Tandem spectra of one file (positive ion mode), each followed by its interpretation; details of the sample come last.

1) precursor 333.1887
(95.0492 3)
(99.0444 2)
(101.0601 3)
(105.0338 11) = C7H5O+
(109.0656 2)
(123.0439 7) = C7H7O2+
(137.0603 3)
(139.0392 5) = C7H7O3+
(149.0600 100) = C9H9O2+
(150.0635 16)
(153.0916 3)
(235.1331 2)
(253.1446 8)
(281.1395 3)
(315.8968 2)
(333.1884 72) = C14H30NaO7+ precursor
ID: Ion formula probably C14H30NaO7+. Another ion of the same compound would help confirm this. Estimated probability 0.70. RT 1.3 min.

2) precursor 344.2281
(87.0442 100) = C4H7O2+
(88.0475 7)
(89.0601 7) = C4H9O2+ from *CCOCCO
(105.0336 75) = C7H5O+
(121.1019 7) = C9H13+
(131.0706 6) = C6H11O3+
(133.0861 6) = C6H13O3+ from *CCOCCOCCO
(137.0596 5) = C8H9O2+
(140.0686 13)
(163.0756 99) = C10H11O2+
(164.0790 10)
(175.0967 40) = C8H15O4+
(181.0496 6)
(181.0846 8)
(182.0266 7)
(185.0481 7)
(241.0751 8)
(263.1490 24) = C12H23O6+
ID: Likely heptaethylene glycol, OCCOCCOCCOCCOCCOCCOCCO (C14H30O8, [M+NH4]+). Estimated probability 0.72. RT 1.3 min.
Ranked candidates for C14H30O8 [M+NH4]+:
- heptaethylene glycol, OCCOCCOCCOCCOCCOCCOCCO 0.72
- other 0.28

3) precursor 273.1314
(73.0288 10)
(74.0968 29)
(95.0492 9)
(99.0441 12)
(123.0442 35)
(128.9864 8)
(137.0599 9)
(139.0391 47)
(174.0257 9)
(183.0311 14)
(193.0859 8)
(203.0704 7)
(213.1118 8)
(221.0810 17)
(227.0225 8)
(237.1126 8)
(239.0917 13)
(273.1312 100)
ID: Low-mass fragments fit 74.0968 C4H12N+, 73.0288 C3H5O2+. RT 1.3 min.

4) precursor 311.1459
(59.0498 9) = C3H7O+
(71.0495 12) = C4H7O+
(81.0702 3) = C6H9+
(83.0493 27) = C5H7O+
(87.0443 10) = C4H7O2+
(101.0603 6) = C5H9O2+
(116.0709 7)
(127.0757 5) = C7H11O2+
(129.0912 3) = C7H13O2+
(137.0600 2) = C8H9O2+
(139.0395 11) = C7H7O3+
(141.0917 6) = C8H13O2+
(148.1123 6)
(159.1017 2) = C8H15O3+
(257.1021 2)
(267.1215 2)
(293.1359 3) = C14H22NaO5+
(311.1469 100) = C14H24NaO6+ precursor
ID: Ion formula probably C14H24NaO6+. This scan alone may not settle the call. Estimated probability 0.74. RT 1.4 min.

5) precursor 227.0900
(93.0699 17) = C7H9+
(95.0492 27) = C6H7O+
(99.0443 27) = C5H7O2+
(109.0650 56) = C7H9O+
(109.1015 18) = C8H13+
(121.1012 21) = C9H13+
(123.0807 27)
(125.0598 34) = C7H9O2+
(127.0756 21) = C7H11O2+
(149.0964 25) = C10H13O+
(151.0755 44) = C9H11O2+
(165.0912 53) = C10H13O2+
(170.0815 31)
(181.1228 16)
(183.1017 74) = C10H15O3+
(193.0862 34)
(209.1186 17)
(227.0900 100) = C11H15O5+ precursor
ID: Ion C11H15O5+, likely [M+H]+ of C11H14O5; structure open. This scan alone may not settle the call. Estimated probability 0.84. RT 1.4 min.

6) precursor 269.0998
(107.0857 1) = C8H11+
(125.0601 1) = C7H9O2+
(177.0547 1) = C10H9O3+
(251.1271 1)
(269.0998 100) = C11H18NaO6+ precursor
ID: Ion formula probably C11H18NaO6+. Another ion of the same compound would help confirm this. Estimated probability 0.89. RT 1.4 min.

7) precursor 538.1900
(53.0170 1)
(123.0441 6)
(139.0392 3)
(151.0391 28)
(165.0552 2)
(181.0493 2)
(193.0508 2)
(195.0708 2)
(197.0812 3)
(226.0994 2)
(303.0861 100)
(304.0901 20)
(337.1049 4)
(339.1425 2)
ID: Ranked ion formulas (unconfirmed): C29H32NO7S+, score 0.16. RT 1.4 min.

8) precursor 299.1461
(87.0443 6) = C4H7O2+
(89.0597 1) = C4H9O2+
(95.0493 1) = C6H7O+
(111.0418 2) = C4H8NaO2+
(123.0423 1) = C5H8NaO2+
(167.0687 2) = C7H12NaO3+
(175.0968 1) = C8H15O4+
(183.1023 1) = C10H15O3+
(197.0786 5) = C8H14NaO4+
(200.9845 1)
(241.1051 2) = C10H18NaO5+
(251.1257 8) = C12H20NaO4+
(252.1295 1)
(257.0112 2)
(263.1270 1)
(281.1359 14) = C13H22NaO5+
(282.1393 2)
(299.1461 100) = C13H24NaO6+ precursor
ID: Ion C13H24NaO6+, likely [M+Na]+ of C13H24O6; structure open. This scan alone may not settle the call. Estimated probability 0.83. RT 1.4 min.

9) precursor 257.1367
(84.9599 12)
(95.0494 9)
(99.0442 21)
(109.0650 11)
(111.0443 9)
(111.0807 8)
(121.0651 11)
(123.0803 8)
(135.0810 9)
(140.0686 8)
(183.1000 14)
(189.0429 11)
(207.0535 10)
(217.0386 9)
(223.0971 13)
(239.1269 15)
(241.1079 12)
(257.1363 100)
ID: Precursor loses H2O to 239.1269. RT 1.4 min.

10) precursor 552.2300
(85.0284 6) = C4H5O2+
(103.0392 5) = C4H7O3+
(127.0391 11) = C6H7O3+
(137.0596 16) = C8H9O2+
(145.0495 3)
(149.0598 12) = C9H9O2+
(159.2021 3)
(161.0597 9) = C10H9O2+
(163.0600 3)
(167.0704 37) = C9H11O3+
(181.0863 27) = C10H13O3+
(193.0861 22) = C11H13O3+
(211.0968 100) = C11H15O4+
(212.1005 6)
(269.1001 3)
(283.1495 3)
(303.0842 5)
(549.6678 3)
ID: Ion formula probably C23H38NO14+. Estimated probability 0.51. RT 1.4 min.

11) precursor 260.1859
(93.0701 19) = C7H9+
(95.0494 36) = C6H7O+
(97.0646 23) = C6H9O+
(99.0441 34) = C5H7O2+
(109.0649 20) = C7H9O+
(111.0809 19) = C7H11O+
(123.0805 48)
(127.0756 23) = C7H11O2+
(129.0547 38) = C6H9O3+
(139.0755 100) = C8H11O2+
(143.1070 22) = C8H15O2+
(147.0805 23) = C10H11O+
(151.0760 21)
(165.0912 21) = C10H13O2+
(167.0705 43)
(207.1024 38)
(225.1127 28)
(241.0387 21)
ID: Ion C13H26NO4+, likely [M+NH4]+ of C13H22O4; structure open. This scan alone may not settle the call. Estimated probability 0.74. RT 1.5 min.

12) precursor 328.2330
(87.0445 2)
(89.0599 100) = C4H9O2+
(90.0631 4)
(107.0704 2)
(133.0861 72) = C6H13O3+
(134.0895 5)
(151.0964 2)
(177.1124 25) = C8H17O4+
(178.1157 2)
(195.1230 4) = C8H19O5+
(221.1391 1)
(239.1493 5) = C10H23O6+
(283.1751 91) = C12H27O7+
(284.1784 14)
(328.2327 6) = C14H34NO7+ precursor
ID: Tentatively CCOCCOCCOCCOCCOCCOCCO (C14H30O7, [M+NH4]+). Estimated probability 0.63. RT 1.5 min.
Ranked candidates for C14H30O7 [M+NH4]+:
- CCOCCOCCOCCOCCOCCOCCO 0.63
- other 0.37

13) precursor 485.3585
(81.0702 3)
(84.0809 3)
(102.0915 100) = C5H12NO+
(103.0946 4)
(123.1171 9) = C9H15+
(128.1073 5) = C7H14NO+
(140.0683 18)
(184.1697 6) = C11H22NO+ from *C1CC(C)(C)N(CCO)C(C)(C)C1
(255.1192 2)
(283.1519 2)
(285.1671 3)
(302.1956 10) = C15H28NO5+ from *OC(=O)CCC(=O)OC1CC(C)(C)N(CCO)C(C)(C)C1
(485.3590 44) = C26H49N2O6+ precursor
ID: Likely CC1(C)CC(OC(=O)CCC(=O)OC2CC(C)(C)N(CCO)C(C)(C)C2)CC(C)(C)N1CCO (C26H48N2O6, [M+H]+). Class: Piperidines. Estimated probability 0.71. RT 1.5 min.
Ranked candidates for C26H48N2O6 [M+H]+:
- CC1(C)CC(OC(=O)CCC(=O)OC2CC(C)(C)N(CCO)C(C)(C)C2)CC(C)(C)N1CCO 0.71
- CCON1C(C)(C)CC(OC(=O)CCC(=O)OC2CC(C)(C)N(OCC)C(C)(C)C2)CC1(C)C 0.04
- other 0.25

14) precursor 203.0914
(55.0183 5) = C3H3O+
(55.0548 11) = C4H7+
(57.0340 5) = C3H5O+
(62.0605 18)
(67.0546 5) = C5H7+
(69.0703 5) = C5H9+
(81.0701 5) = C6H9+
(83.0494 6) = C5H7O+
(83.0857 30) = C6H11+
(93.0700 21) = C7H9+
(111.0806 26) = C7H11O+
(121.0649 5) = C8H9O+
(121.1013 5)
(123.1169 5)
(139.0755 100) = C8H11O2+
(140.0789 11)
(167.0705 31) = C9H11O3+
(184.1332 7)
ID: Ion C9H15O5+, likely [M+H]+ of C9H14O5; structure open. Estimated probability 0.86. RT 1.5 min.

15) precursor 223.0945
(81.0701 2) = C6H9+
(87.0442 2) = C4H7O2+
(95.0492 2) = C6H7O+
(99.0440 3) = C5H7O2+
(109.0649 2) = C7H9O+
(121.0651 2) = C8H9O+
(123.0805 2)
(135.0805 2) = C9H11O+
(136.1122 5)
(149.0963 2) = C10H13O+
(163.0757 2) = C10H11O2+
(163.1121 2)
(165.0916 2) = C10H13O2+
(201.0460 2)
(201.0607 2)
(205.0846 3) = C10H14NaO3+
(205.1230 2)
(223.0945 100) = C10H16NaO4+ precursor
ID: Ion formula probably C10H16NaO4+. Estimated probability 0.59. RT 1.5 min.

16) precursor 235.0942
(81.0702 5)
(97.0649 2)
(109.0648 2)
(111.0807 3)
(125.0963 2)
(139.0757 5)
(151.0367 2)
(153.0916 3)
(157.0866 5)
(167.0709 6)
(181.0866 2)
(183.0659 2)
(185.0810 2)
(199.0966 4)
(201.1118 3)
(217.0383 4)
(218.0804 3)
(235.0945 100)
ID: Low-mass fragments fit 157.0866 C8H13O3+, 81.0702 C6H9+. RT 1.5 min.

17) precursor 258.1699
(93.0701 33) = C7H9+
(95.0493 34) = C6H7O+
(99.0442 38) = C5H7O2+
(109.0650 17) = C7H9O+
(111.0805 28) = C7H11O+
(121.0650 33) = C8H9O+
(125.0602 16) = C7H9O2+
(129.0547 20) = C6H9O3+
(135.0807 17) = C9H11O+
(139.0756 100) = C8H11O2+
(153.0911 16) = C9H13O2+
(167.0706 58)
(177.0913 21) = C11H13O2+
(181.0862 16) = C10H13O3+
(195.1018 23) = C11H15O3+
(217.0388 36)
(223.0973 32)
(241.1073 37)
ID: Ion C13H24NO4+, likely [M+NH4]+ of C13H20O4; structure open. Estimated probability 0.87. RT 1.5 min.

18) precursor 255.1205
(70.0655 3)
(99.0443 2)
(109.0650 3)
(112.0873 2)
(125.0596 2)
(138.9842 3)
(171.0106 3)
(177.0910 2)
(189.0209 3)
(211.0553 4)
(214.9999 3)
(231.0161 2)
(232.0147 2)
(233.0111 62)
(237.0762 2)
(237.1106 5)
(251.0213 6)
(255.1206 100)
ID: Ion formula probably C11H20NaO5+. This scan alone may not settle the call. RT 1.5 min.

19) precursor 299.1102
(55.0185 2) = C3H3O+
(81.0338 2) = C5H5O+
(87.0442 2) = C4H7O2+
(89.0599 3) = C4H9O2+
(95.0492 2) = C6H7O+
(99.0442 2) = C5H7O2+
(133.0862 1) = C6H13O3+
(153.0548 2) = C8H9O3+
(169.0499 2) = C8H9O4+
(170.0579 3) = C8H10O4+•
(182.0574 2) = C9H10O4+•
(185.0815 2) = C9H13O4+
(197.0810 3) = C10H13O4+
(251.1261 3)
(263.0919 4)
(281.1357 10)
(282.1397 2)
(299.1104 100) = C12H20NaO7+ precursor
ID: Ion formula probably C12H20NaO7+. This spectrum alone may not be enough to confirm it. Estimated probability 0.67. RT 1.5 min.
Ranked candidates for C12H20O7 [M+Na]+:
- Triethyl citrate, CCOC(=O)CC(O)(CC(=O)OCC)C(=O)OCC 0.51
- CCOC(=O)C(O)C1CCC(C(O)C(=O)OCC)O1 0.03
- other 0.46

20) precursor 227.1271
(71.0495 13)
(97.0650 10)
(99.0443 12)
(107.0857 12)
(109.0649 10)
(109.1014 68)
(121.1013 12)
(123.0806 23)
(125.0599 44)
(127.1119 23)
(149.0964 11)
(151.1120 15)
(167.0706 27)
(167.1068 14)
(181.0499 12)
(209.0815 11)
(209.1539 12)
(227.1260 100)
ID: Precursor loses C2H4O2 to 167.1068. Ranked ion formulas (unconfirmed): C12H19O4+, score 0.88. Top candidate: [M+H]+ of C12H18O4. If C12H19O4+: peaks explained: 167.1068 C10H15O2+, 167.0706 C9H11O3+, 151.1120 C10H15O+, 149.0964 C10H13O+, 127.1119 C8H15O+, 125.0599 C7H9O2+, 121.1013 C9H13+, 109.1014 C8H13+, 109.0649 C7H9O+, 107.0857 C8H11+, 99.0443 C5H7O2+, 97.0650 C6H9O+, 71.0495 C4H7O+. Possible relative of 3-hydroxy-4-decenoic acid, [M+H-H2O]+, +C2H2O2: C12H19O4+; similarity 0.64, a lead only. RT 1.6 min.

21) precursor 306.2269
(85.0286 44) = C4H5O2+
(85.0650 21) = C5H9O+
(87.0443 52) = C4H7O2+
(99.0441 42) = C5H7O2+
(103.0391 44) = C4H7O3+
(109.0650 62) = C7H9O+
(125.0958 20) = C8H13O+
(127.0393 60) = C6H7O3+
(137.0601 44) = C8H9O2+
(138.0632 39)
(139.0653 20)
(143.1068 38) = C8H15O2+
(149.0965 34) = C10H13O+
(167.1069 84) = C10H15O2+
(181.0500 20)
(207.1384 80) = C13H19O2+
(225.1490 100) = C13H21O3+
(243.1596 95) = C13H23O4+
ID: Ion C15H32NO5+, likely [M+NH4]+ of C15H28O5; structure open. Estimated probability 0.75. RT 1.6 min.

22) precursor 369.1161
(59.0497 2) = C3H7O+
(69.0338 2)
(71.0496 7) = C4H7O+
(83.0493 6) = C5H7O+
(87.0443 2) = C4H7O2+
(99.0441 2)
(113.0597 2) = C6H9O2+
(127.0756 11) = C7H11O2+
(131.0703 5) = C6H11O3+
(137.0598 1)
(140.0679 2)
(141.0910 2)
(145.0862 49) = C7H13O3+
(185.0812 2) = C9H13O4+
(191.0922 4) = C8H15O5+
(335.1333 1)
(351.1783 2)
(369.1160 100) = C15H22NaO9+ precursor
ID: Ion C15H22NaO9+, likely [M+Na]+ of C15H22O9; structure open. This scan alone may not settle the call. Estimated probability 0.71. RT 1.6 min.

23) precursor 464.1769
(85.0286 58) = C4H5O2+
(97.0286 20) = C5H5O2+
(99.0443 16) = C5H7O2+
(103.0392 77) = C4H7O3+
(109.0286 16) = C6H5O2+
(127.0392 100) = C6H7O3+
(128.0428 6)
(145.0498 70) = C6H9O4+
(163.0604 26) = C6H11O5+
(169.0499 6) = C8H9O4+
(187.0604 7) = C8H11O5+
(203.0704 4)
(207.0657 17) = C11H11O4+
(231.0657 17) = C13H11O4+
(247.0813 9) = C10H15O7+
(249.0760 20) = C13H13O5+
(271.0818 4) = C12H15O7+
(447.3464 4)
ID: [M+NH4]+ of C19H26O12; a weak lead is COc1cc(OC2OC(COC(=O)CC(C)(O)CC(=O)O)C(O)C(O)C2O)ccc1O or something close to it. Estimated probability 0.51. RT 1.6 min.
Ranked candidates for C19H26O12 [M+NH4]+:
- COc1cc(OC2OC(COC(=O)CC(C)(O)CC(=O)O)C(O)C(O)C2O)ccc1O 0.28
- other 0.72

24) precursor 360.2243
(69.0339 3)
(73.0289 4)
(73.0652 3)
(85.0287 3)
(87.0443 92) = C4H7O2+
(88.0476 4)
(89.0599 8) = C4H9O2+
(95.0493 3)
(113.0598 6) = C6H9O2+
(131.0705 24) = C6H11O3+
(155.0705 4) = C8H11O3+
(163.0760 3)
(175.0973 4) = C8H15O4+
(181.0499 100) = C9H9O4+
(199.0602 4)
(208.0972 6)
(219.1232 9)
(307.1758 4) = C14H27O7+
ID: Ion formula probably C14H34NO9+. Estimated probability 0.58. RT 1.6 min.

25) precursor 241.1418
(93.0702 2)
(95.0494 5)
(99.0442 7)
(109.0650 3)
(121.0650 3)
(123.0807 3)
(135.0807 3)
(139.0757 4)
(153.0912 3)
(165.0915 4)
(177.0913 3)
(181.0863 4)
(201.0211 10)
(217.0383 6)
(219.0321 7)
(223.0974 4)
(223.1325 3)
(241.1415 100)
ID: Precursor loses H2O to 223.1325. Low-mass fragments fit 93.0702 C7H9+. RT 1.6 min.

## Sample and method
Organism: Homo sapiens
MS platform: Q Exactive
Sample metadata: time: day 1; extract: ethanol-water (9:1); method: C18 reverse phase, positive ESI, Q Exactive; material: arm skin swab
